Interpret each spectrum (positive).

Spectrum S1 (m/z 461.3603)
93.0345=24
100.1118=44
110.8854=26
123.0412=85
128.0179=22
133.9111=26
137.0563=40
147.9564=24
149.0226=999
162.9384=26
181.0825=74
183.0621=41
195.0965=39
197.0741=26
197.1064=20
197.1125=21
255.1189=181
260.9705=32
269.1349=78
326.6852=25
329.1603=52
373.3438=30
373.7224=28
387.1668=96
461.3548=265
C29H49O4+; most likely C29H48O4 as [M+H]+. No structure assigned. Class: Benzene and substituted derivatives. This scan alone may not settle the call. (p = 0.86). Elutes at 87.9 min.
Possible structures for C29H48O4 [M+H]+ (probability): 0.13 1-O-decyl 2-O-undecyl benzene-1,2-dicarboxylate, CCCCCCCCCCCOC(=O)c1ccccc1C(=O)OCCCCCCCCCC; 0.08 2-henicosoxycarbonylbenzoic acid, CCCCCCCCCCCCCCCCCCCCCOC(=O)c1ccccc1C(=O)O; 0.79 none of these
Peaks: m/z 149.0226 C8H5O3+

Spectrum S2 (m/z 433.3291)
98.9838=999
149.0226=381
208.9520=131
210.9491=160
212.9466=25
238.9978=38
Best ion formula, uncertain: C27H45O4+. This scan alone may not settle the call. Much of the strong signal is not assigned to this ion. Elutes at 88.7 min.

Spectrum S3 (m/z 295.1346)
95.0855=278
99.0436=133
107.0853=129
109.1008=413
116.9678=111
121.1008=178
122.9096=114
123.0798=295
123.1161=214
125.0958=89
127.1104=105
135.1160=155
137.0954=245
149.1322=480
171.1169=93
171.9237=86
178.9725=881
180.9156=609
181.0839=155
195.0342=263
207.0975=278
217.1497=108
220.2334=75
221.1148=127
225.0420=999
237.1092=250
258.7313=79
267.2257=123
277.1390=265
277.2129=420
Reads as siloxane background ion. This scan alone may not settle the call. (p = 0.93). Elutes at 88.6 min.

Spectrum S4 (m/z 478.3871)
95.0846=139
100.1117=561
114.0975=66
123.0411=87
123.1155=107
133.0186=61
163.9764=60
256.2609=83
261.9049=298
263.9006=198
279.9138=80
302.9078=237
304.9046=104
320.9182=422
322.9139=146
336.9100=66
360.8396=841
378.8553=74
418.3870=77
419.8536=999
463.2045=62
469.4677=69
Best ion formula, uncertain: C29H52NO4+. This ion alone may not settle the call. Elutes at 88.0 min.

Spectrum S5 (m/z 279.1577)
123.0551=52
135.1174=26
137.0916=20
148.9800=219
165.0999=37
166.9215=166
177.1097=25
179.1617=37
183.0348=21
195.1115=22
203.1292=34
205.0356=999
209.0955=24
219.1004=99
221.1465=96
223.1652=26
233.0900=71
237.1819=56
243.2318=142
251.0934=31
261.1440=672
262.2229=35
Best ion formula, uncertain: C16H23O4+. Much of the strong signal is not assigned to this ion. Elutes at 88.7 min.

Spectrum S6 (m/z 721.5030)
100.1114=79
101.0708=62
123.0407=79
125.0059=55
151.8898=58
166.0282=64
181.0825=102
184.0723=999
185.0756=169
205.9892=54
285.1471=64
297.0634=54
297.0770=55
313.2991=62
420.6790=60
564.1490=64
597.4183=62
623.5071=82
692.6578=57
Small ions: 101.0708 C4H9N2O+, 100.1114 C6H14N+. No formula scored well. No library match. Elutes at 87.2 min.

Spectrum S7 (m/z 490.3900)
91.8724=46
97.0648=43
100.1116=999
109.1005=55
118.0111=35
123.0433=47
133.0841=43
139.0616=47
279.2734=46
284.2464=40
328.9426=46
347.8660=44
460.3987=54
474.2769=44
Small ions: 109.1005 C8H13+, 100.1116 C6H14N+. Formula candidates: C27H56NO4S+, score 0.35. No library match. Elutes at 87.2 min.

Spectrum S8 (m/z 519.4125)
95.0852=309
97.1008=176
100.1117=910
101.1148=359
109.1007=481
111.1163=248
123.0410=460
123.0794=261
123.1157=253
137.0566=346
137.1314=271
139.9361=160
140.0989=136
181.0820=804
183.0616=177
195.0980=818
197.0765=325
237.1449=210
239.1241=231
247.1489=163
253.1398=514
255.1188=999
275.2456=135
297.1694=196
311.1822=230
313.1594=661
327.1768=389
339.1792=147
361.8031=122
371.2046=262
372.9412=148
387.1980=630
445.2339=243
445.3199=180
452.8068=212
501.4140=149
Small ions: 137.1314 C10H17+, 123.1157 C9H15+, 111.1163 C8H15+, 109.1007 C8H13+, 100.1117 C6H14N+, 97.1008 C7H13+, 95.0852 C7H11+. No formula scored well. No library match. Elutes at 88.3 min.

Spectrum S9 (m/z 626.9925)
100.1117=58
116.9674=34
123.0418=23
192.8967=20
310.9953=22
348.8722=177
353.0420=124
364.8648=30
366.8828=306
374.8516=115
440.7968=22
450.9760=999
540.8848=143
Reads as inorganic or metal-containing ion. (p = 0.80). Elutes at 87.3 min.

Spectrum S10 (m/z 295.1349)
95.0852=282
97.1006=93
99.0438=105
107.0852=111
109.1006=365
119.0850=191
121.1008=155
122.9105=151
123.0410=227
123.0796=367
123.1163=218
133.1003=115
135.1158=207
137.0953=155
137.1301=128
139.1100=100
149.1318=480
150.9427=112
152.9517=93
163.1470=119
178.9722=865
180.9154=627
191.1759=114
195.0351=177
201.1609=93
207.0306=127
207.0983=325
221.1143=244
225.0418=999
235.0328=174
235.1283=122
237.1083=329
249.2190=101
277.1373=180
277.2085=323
Reads as siloxane background ion. This scan alone may not settle the call. (p = 0.93). Elutes at 87.5 min.

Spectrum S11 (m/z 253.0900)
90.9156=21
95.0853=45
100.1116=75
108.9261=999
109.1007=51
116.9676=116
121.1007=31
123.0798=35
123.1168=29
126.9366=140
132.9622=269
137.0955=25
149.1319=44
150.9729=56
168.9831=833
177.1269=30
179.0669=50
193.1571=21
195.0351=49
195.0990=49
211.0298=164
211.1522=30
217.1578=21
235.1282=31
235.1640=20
Small ions: 109.1007 C8H13+. No formula scored well. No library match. Elutes at 87.8 min.

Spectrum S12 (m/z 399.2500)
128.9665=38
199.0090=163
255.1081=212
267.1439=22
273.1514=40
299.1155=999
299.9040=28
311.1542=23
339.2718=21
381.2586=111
The ion is C18H40O7P+. This scan alone may not settle the call. Much of the strong signal is not assigned to this ion. Elutes at 87.8 min.

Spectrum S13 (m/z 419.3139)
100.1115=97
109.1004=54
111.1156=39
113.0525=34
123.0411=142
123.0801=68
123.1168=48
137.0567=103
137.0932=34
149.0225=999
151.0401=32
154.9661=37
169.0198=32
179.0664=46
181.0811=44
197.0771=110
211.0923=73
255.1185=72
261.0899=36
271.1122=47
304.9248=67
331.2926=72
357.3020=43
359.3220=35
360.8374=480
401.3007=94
Tentatively Diisononyl phthalate, CC(C)CCCCCCOC(=O)c1ccccc1C(=O)OCCCCCCC(C)C or a related isomer (C26H42O4, [M+H]+). (p = 0.55). Elutes at 87.7 min.
Possible structures for C26H42O4 [M+H]+ (probability): 0.50 Diisononyl phthalate, CC(C)CCCCCCOC(=O)c1ccccc1C(=O)OCCCCCCC(C)C; 0.50 none of these
Peaks: m/z 149.0225 C8H5O3+; m/z 123.1168 C9H15+; m/z 123.0801 C8H11O+; m/z 109.1004 C8H13+

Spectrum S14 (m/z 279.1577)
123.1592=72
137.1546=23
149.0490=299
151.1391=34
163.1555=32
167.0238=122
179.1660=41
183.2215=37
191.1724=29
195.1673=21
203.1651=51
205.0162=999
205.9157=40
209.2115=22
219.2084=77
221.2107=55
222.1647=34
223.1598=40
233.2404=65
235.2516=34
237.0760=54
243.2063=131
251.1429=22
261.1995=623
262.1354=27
The ion is C16H23O4+. This scan alone may not settle the call. Much of the strong signal is not assigned to this ion. Elutes at 87.7 min.

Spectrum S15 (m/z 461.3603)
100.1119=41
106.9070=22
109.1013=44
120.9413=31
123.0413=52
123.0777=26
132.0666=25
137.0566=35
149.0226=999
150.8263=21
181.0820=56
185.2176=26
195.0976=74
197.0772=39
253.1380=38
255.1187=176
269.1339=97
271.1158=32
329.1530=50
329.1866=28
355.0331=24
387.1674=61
C29H49O4+; most likely C29H48O4 as [M+H]+. No structure assigned. Class: Benzene and substituted derivatives. This scan alone may not settle the call. (p = 0.86). Elutes at 86.9 min.
Possible structures for C29H48O4 [M+H]+ (probability): 0.13 1-O-decyl 2-O-undecyl benzene-1,2-dicarboxylate, CCCCCCCCCCCOC(=O)c1ccccc1C(=O)OCCCCCCCCCC; 0.08 2-henicosoxycarbonylbenzoic acid, CCCCCCCCCCCCCCCCCCCCCOC(=O)c1ccccc1C(=O)O; 0.79 none of these
Peaks: m/z 149.0226 C8H5O3+; m/z 109.1013 C8H13+

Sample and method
Organism or sample type: Mus musculus
Instrument: LTQ Orbitrap Velos
Sample: time: 1 days; method: lipidomics LC-MS/MS positive mode, LTQ Orbitrap Velos; material: lung
Data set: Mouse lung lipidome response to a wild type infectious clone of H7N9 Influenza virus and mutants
